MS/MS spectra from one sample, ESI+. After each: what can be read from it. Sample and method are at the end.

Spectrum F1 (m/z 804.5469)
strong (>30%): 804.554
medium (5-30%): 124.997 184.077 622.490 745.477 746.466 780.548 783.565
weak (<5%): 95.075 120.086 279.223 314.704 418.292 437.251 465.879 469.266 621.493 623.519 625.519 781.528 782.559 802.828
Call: Neutral losses: C3H9N to 745.477. RT 15.1 min.

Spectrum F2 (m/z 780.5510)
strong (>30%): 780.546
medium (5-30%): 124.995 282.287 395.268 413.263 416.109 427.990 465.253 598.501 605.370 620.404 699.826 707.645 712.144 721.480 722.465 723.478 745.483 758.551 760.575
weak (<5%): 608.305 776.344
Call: Neutral losses: C3H9N to 721.480. RT 12.7 min.

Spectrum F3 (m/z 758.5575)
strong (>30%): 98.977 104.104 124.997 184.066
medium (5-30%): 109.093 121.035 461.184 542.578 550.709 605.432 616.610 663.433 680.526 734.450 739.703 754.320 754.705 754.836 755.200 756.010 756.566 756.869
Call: Ion formula probably C42H81NO8P+. A better scan would help confirm this. RT 12.3 min.

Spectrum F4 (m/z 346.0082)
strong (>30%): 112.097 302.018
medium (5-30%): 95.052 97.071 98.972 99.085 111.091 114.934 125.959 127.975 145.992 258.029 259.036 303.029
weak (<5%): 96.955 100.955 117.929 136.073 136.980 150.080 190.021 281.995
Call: Neutral losses: CO2 to 302.018. Small ions: 111.091 C6H11N2+. RT 16.0 min.

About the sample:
Organism: Homo sapiens
MS platform: micrOTOF-Q II
Project: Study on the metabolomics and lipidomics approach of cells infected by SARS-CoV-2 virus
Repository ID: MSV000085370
